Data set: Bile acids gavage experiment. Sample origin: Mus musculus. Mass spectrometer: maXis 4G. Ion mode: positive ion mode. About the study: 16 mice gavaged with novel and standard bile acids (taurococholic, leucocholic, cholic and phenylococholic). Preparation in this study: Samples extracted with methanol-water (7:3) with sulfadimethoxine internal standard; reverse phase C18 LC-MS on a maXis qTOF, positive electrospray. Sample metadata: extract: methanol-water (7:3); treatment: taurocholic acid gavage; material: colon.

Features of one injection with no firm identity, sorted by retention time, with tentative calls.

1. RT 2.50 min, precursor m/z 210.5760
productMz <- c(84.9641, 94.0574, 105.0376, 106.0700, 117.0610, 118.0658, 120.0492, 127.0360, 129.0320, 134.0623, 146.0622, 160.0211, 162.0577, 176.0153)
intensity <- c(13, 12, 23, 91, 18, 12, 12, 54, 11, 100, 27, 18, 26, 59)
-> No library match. No formula scored well.

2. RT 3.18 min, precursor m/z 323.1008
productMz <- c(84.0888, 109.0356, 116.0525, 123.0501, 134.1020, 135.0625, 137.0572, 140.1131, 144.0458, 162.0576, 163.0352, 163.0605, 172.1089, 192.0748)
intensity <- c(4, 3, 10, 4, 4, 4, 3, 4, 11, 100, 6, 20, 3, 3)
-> Ion formula probably C18H15N2O4+. Another ion of the same compound would help confirm this. Some main peaks are unassigned, so the spectrum may be mixed.

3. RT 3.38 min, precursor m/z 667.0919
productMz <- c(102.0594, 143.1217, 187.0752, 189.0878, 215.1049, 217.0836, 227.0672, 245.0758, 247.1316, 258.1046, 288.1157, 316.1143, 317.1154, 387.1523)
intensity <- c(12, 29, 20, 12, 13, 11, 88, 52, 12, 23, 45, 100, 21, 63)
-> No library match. No formula scored well.

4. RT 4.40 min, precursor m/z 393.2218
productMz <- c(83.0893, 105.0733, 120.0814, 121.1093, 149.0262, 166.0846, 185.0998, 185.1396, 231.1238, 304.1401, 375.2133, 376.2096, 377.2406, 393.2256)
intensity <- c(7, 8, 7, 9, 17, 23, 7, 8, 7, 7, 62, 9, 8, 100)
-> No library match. No formula scored well. Neutral losses: H2O to 375.2133. By mass alone: 120.0814 C8H10N+.

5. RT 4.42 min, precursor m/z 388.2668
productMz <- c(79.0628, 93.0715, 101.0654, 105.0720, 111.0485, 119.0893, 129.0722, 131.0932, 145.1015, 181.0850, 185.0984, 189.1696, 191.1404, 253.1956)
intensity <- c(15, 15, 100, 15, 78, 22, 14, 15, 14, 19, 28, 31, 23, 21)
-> Ion formula probably C20H38NO6+. Some main peaks are unassigned, so the spectrum may be mixed.

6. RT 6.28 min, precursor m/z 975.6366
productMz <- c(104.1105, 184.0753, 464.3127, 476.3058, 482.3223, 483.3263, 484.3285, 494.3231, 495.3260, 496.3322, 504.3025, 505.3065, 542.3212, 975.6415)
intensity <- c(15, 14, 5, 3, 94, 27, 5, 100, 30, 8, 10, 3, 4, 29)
annotation <- c(NA, "C12H10NO+", NA, NA, NA, NA, NA, NA, NA, NA, NA, NA, NA, "precursor")
-> Ion formula probably C45H98N2NaO14P2+. Another ion of the same compound would help confirm this. Estimated probability 0.53.

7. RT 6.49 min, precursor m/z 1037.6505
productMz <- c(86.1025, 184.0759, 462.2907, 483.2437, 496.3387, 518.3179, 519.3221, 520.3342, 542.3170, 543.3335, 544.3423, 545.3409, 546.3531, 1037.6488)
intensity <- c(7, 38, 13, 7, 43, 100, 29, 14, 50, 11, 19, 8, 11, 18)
annotation <- c(NA, "C12H10NO+", NA, NA, NA, NA, NA, NA, NA, NA, NA, NA, NA, "precursor")
-> Likely the lipid LPC 17:1 or its isomer PC O-17:1 (C25H50NO7P, [2M+Na]+). Another ion of the same compound would help confirm this. Estimated probability 0.71.

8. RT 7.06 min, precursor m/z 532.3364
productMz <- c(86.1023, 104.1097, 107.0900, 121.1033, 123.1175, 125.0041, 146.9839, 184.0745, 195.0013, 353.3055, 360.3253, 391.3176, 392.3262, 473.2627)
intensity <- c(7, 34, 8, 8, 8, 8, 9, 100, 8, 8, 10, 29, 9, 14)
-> Ion formula C27H51NO7P+; adduct and structure open.

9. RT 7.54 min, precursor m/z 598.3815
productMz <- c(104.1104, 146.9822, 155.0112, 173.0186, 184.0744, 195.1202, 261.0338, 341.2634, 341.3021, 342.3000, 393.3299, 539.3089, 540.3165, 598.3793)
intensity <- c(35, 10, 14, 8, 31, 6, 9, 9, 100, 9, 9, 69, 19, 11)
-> Ion formula probably C30H58NNaO7P+.

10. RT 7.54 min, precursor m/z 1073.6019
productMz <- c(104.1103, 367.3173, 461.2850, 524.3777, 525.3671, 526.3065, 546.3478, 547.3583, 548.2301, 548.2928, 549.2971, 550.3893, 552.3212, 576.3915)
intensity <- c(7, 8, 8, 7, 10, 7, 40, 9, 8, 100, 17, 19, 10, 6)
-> Ion formula C48H96N2NaO18P2+; adduct and structure open. Another ion of the same compound would help confirm this. Some main peaks are unassigned, so the spectrum may be mixed.

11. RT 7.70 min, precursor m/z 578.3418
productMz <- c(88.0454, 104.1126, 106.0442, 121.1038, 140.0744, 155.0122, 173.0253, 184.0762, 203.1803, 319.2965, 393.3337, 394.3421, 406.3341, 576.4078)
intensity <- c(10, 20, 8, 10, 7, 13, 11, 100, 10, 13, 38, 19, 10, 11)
annotation <- c(NA, NA, NA, NA, NA, NA, NA, "C12H10NO+", "C15H23+", NA, NA, NA, NA, NA)
-> Ion formula probably C28H53NO9P+. Class: Glycerophospholipids. Estimated probability 0.55.

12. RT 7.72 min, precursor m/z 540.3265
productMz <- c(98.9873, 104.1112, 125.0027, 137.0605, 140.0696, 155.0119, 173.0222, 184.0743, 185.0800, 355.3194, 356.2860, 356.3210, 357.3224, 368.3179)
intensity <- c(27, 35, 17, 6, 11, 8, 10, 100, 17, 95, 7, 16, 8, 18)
annotation <- c(NA, NA, NA, "C8H9O2+", "C7H10NO2+", NA, NA, "C5H15NO4P+", NA, "C22H43O3+", NA, NA, NA, "C22H42NO3+")
-> Tentatively the lipid LPS 19:0 (C25H50NO9P, [M+H]+). Estimated probability 0.64.

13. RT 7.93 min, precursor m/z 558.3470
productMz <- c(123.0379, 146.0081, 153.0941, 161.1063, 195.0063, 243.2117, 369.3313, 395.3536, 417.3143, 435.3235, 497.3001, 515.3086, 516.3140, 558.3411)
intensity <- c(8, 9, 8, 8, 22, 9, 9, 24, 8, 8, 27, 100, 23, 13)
annotation <- c(NA, NA, NA, NA, NA, "C18H27+", NA, "C25H47O3+", "C23H46O4P+", "C23H48O5P+", "C25H47NaO6P+", "C25H49NaO7P+", NA, NA)
-> Likely the lipid LPE 22:1 (C27H54NO7P, [M+Na]+). A better scan would help confirm this. Estimated probability 0.71.

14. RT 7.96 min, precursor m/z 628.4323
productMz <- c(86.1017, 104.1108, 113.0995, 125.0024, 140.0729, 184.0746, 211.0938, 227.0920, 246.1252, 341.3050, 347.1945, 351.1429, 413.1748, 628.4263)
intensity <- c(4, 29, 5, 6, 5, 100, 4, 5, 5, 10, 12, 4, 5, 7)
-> Ion formula probably C34H63NO7P+. A better scan would help confirm this.

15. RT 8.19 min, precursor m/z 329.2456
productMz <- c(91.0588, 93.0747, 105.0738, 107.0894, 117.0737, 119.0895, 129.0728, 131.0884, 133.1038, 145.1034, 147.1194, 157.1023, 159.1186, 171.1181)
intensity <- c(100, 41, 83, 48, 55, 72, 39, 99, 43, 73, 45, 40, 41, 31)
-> Ion formula C22H33O2+; adduct and structure open. A better scan would help confirm this. Some main peaks are unassigned, so the spectrum may be mixed.
